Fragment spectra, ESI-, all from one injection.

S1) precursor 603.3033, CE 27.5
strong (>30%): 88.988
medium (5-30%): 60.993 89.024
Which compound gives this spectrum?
Fragments with one fitting formula: 89.024 C3H5O3-. Formula candidates: C29H47O13- (score 0.26, explains 95%).

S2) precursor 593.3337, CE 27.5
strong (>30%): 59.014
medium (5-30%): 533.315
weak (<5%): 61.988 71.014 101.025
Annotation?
Fragments with one fitting formula: 59.014 C2H3O2-. Formula candidates: C33H45N4O6- (score 0.23, explains 93%).

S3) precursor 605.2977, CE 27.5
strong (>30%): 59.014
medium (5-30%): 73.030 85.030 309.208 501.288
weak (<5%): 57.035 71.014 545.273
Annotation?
Fragments with one fitting formula: 85.030 C4H5O2-, 73.030 C3H5O2-, 59.014 C2H3O2-. Formula candidates: C32H45O11- (score 0.38, explains 89%).

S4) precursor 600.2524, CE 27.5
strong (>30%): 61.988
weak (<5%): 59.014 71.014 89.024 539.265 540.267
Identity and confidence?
Formula candidates: C24H42NO16- (score 0.33, explains 93%).

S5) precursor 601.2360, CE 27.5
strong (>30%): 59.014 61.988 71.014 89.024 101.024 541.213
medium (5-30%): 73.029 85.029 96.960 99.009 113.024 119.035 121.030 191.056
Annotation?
Fragments with one fitting formula: 119.035 C4H7O4-, 113.024 C5H5O3-, 101.024 C4H5O3-, 99.009 C4H3O3-, 89.024 C3H5O3-, 85.029 C4H5O2-, 73.029 C3H5O2-, 71.014 C3H3O2-, 59.014 C2H3O2-.

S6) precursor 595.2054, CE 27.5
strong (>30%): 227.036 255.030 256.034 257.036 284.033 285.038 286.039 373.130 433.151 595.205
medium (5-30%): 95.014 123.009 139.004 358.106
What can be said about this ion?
Fragments with one fitting formula: 95.014 C5H3O2-.

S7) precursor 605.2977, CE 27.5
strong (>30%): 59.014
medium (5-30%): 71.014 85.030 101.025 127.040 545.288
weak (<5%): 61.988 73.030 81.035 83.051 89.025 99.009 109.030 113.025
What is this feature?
Fragments with one fitting formula: 127.040 C6H7O3-, 101.025 C4H5O3-, 85.030 C4H5O2-, 71.014 C3H3O2-, 59.014 C2H3O2-. Formula candidates: C33H41N4O7- (score 0.24, explains 100%).

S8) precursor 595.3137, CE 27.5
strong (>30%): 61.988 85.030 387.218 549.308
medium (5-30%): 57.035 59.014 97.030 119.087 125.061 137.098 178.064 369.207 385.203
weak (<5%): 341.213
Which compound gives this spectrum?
Precursor loses CH2O2 to 549.308. Formula candidates: C32H43N4O7- (score 0.51, explains 97%). If C32H43N4O7-: assigned ions: 549.308 C31H41N4O5-, 369.207 C23H29O4-, 341.213 C22H29O3-, 137.098 C9H13O-, 125.061 C7H9O2-, 119.087 C9H11-, 97.030 C5H5O2-, 85.030 C4H5O2-, 59.014 C2H3O2-, 57.035 C3H5O-.

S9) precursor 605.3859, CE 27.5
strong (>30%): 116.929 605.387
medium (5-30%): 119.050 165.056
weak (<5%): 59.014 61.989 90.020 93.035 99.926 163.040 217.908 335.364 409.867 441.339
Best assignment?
Fragments with one fitting formula: 93.035 C6H5O-, 59.014 C2H3O2-.

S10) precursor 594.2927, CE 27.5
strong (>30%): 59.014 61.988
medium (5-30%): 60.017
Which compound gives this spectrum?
Fragments with one fitting formula: 59.014 C2H3O2-. Formula candidates: C30H44NO11- (score 0.19, explains 80%).

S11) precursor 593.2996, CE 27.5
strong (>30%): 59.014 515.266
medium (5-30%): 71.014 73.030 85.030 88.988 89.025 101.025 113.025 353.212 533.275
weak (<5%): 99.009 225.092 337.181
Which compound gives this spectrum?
Fragments with one fitting formula: 113.025 C5H5O3-, 101.025 C4H5O3-, 89.025 C3H5O3-, 85.030 C4H5O2-, 73.030 C3H5O2-, 71.014 C3H3O2-, 59.014 C2H3O2-.

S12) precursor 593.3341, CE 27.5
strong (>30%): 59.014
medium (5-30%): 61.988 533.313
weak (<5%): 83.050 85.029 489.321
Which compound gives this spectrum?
Precursor loses C2H4O2 to 533.313. Fragments with one fitting formula: 59.014 C2H3O2-. Formula candidates: C33H45N4O6- (score 0.30, explains 100%).

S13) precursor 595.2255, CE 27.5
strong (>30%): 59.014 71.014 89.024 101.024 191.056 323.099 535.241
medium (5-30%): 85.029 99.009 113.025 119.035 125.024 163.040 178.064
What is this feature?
Formula candidates: C25H39O16- (score 0.60, explains 100%). If C25H39O16-: fragment formulas: 323.099 C12H19O10-, 191.056 C7H11O6-, 163.040 C9H7O3-, 125.024 C6H5O3-, 119.035 C4H7O4-, 113.025 C5H5O3-, 101.024 C4H5O3-, 99.009 C4H3O3-, 89.024 C3H5O3-, 85.029 C4H5O2-, 71.014 C3H3O2-, 59.014 C2H3O2-.

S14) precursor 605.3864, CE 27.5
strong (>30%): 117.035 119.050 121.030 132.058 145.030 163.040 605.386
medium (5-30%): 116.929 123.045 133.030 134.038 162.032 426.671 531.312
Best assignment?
Formula candidates: C38H53O6- (score 0.19, explains 83%).

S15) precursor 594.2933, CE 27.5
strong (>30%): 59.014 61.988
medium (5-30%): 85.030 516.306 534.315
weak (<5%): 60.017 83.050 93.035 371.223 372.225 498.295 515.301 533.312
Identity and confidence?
Fragments with one fitting formula: 85.030 C4H5O2-, 59.014 C2H3O2-.

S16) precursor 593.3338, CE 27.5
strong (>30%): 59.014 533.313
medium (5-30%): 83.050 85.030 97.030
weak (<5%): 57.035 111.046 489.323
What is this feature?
Precursor loses C2H4O2 to 533.313. Formula candidates: C32H49O10- (score 0.69, explains 95%); C33H45N4O6- (score 0.08, explains 98%). Top candidate: [M-H]- of C32H50O10. If C32H49O10-: peaks explained: 533.313 C30H45O8-, 97.030 C5H5O2-, 85.030 C4H5O2-, 83.050 C5H7O-, 59.014 C2H3O2-.

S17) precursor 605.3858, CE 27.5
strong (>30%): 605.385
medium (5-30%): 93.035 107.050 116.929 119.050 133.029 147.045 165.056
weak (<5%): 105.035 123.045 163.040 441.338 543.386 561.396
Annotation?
Precursor loses CO2 to 561.396. Fragments with one fitting formula: 123.045 C7H7O2-, 107.050 C7H7O-, 93.035 C6H5O-. Formula candidates: C38H53O6- (score 0.28, explains 94%).

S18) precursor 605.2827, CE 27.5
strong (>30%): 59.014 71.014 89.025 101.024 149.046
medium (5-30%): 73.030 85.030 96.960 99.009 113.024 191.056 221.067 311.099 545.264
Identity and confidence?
Ion formula probably C28H45O14-.
Peak assignments: 311.099 C11H19O10-; 221.067 C8H13O7-; 191.056 C7H11O6-; 149.046 C5H9O5-; 113.024 C5H5O3-; 101.024 C4H5O3-; 99.009 C4H3O3-; 89.025 C3H5O3-; 85.030 C4H5O2-; 73.030 C3H5O2-; 71.014 C3H3O2-; 59.014 C2H3O2-

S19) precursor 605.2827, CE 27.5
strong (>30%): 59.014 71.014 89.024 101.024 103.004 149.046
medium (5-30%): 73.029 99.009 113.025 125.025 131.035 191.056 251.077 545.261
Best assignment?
Ion formula probably C28H45O14-.
Peak assignments: 545.261 C26H41O12- (C2H4O2 lost); 251.077 C9H15O8-; 191.056 C7H11O6-; 149.046 C5H9O5-; 131.035 C5H7O4-; 125.025 C6H5O3-; 113.025 C5H5O3-; 103.004 C3H3O4-; 101.024 C4H5O3-; 99.009 C4H3O3-; 89.024 C3H5O3-; 73.029 C3H5O2-; 71.014 C3H3O2-; 59.014 C2H3O2-

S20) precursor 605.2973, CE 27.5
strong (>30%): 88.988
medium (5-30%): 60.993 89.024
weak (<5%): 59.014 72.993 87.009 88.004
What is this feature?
Formula candidates: C32H45O11- (score 0.71, explains 93%). Top candidate: [M-H]- of C32H46O11. If C32H45O11-: peaks explained: 89.024 C3H5O3-, 88.988 C2HO4-, 72.993 C2HO3-, 60.993 CHO3-.

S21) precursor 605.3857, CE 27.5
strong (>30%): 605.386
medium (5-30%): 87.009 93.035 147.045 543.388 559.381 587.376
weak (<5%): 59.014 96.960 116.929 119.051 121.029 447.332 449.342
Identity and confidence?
Precursor loses H2O to 587.376, CH2O2 to 559.381. Fragments with one fitting formula: 93.035 C6H5O-, 87.009 C3H3O3-, 59.014 C2H3O2-.

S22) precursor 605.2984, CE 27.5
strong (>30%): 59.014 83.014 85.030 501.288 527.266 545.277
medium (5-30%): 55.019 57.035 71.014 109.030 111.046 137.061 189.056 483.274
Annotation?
Precursor loses C2H4O2 to 545.277. Fragments with one fitting formula: 137.061 C8H9O2-, 111.046 C6H7O2-, 109.030 C6H5O2-, 85.030 C4H5O2-, 83.014 C4H3O2-, 71.014 C3H3O2-, 59.014 C2H3O2-, 57.035 C3H5O-, 55.019 C3H3O-. Formula candidates: C32H45O11- (score 0.22, explains 93%).

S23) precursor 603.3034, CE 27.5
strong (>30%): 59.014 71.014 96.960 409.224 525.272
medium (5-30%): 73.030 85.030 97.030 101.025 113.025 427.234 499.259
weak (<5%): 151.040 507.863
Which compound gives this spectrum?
Fragments with one fitting formula: 113.025 C5H5O3-, 101.025 C4H5O3-, 97.030 C5H5O2-, 85.030 C4H5O2-, 73.030 C3H5O2-, 71.014 C3H3O2-, 59.014 C2H3O2-. Formula candidates: C30H43N4O9- (score 0.18, explains 83%).

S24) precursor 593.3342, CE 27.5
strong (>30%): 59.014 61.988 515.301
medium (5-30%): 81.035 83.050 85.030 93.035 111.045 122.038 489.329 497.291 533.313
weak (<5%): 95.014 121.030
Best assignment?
Ion formula C32H49O10-; adduct and structure open. Class: Steroids and steroid derivatives.
Peak assignments: 533.313 C30H45O8- (C2H4O2 lost); 515.301 C30H43O7- (C2H6O3 lost); 497.291 C30H41O6- (C2H8O4 lost); 121.030 C7H5O2-; 111.045 C6H7O2-; 95.014 C5H3O2-; 93.035 C6H5O-; 85.030 C4H5O2-; 83.050 C5H7O-; 81.035 C5H5O-; 59.014 C2H3O2-

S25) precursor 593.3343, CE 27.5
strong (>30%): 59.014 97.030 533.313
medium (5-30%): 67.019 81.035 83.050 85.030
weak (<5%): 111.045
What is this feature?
Precursor loses C2H4O2 to 533.313. Fragments with one fitting formula: 97.030 C5H5O2-, 85.030 C4H5O2-, 83.050 C5H7O-, 81.035 C5H5O-, 67.019 C4H3O-, 59.014 C2H3O2-. Formula candidates: C33H45N4O6- (score 0.33, explains 89%); C32H49O10- (score 0.13, explains 86%).

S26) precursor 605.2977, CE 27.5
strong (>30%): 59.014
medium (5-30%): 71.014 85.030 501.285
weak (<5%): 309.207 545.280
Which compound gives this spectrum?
Fragments with one fitting formula: 85.030 C4H5O2-, 71.014 C3H3O2-, 59.014 C2H3O2-. Formula candidates: C33H41N4O7- (score 0.25, explains 96%).

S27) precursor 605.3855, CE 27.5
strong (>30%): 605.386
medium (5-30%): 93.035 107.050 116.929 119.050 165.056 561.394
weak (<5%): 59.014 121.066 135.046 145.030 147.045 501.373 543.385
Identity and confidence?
Fragments with one fitting formula: 121.066 C8H9O-, 107.050 C7H7O-, 93.035 C6H5O-, 59.014 C2H3O2-. Formula candidates: C38H53O6- (score 0.37, explains 72%).

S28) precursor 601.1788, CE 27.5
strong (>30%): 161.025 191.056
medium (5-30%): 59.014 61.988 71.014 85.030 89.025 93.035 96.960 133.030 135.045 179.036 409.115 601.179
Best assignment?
Fragments with one fitting formula: 93.035 C6H5O-, 89.025 C3H5O3-, 85.030 C4H5O2-, 71.014 C3H3O2-, 59.014 C2H3O2-.

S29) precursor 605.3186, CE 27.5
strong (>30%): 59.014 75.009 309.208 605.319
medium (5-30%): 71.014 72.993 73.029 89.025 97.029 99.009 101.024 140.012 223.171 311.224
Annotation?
Ion formula probably C29H49O13-.
Peak assignments: 605.319 C29H49O13- (precursor); 311.224 C18H31O4-; 309.208 C18H29O4-; 223.171 C14H23O2-; 140.012 C6H4O4-•; 101.024 C4H5O3-; 99.009 C4H3O3-; 97.029 C5H5O2-; 89.025 C3H5O3-; 75.009 C2H3O3-; 73.029 C3H5O2-; 72.993 C2HO3-; 71.014 C3H3O2-; 59.014 C2H3O2-

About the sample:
Study organism: Crataegus pinnatifida
Mass spectrometer: Q Exactive
Data set: Reference metabolome of Crataegus pinnatifida, several tissues, redundant spectra removed
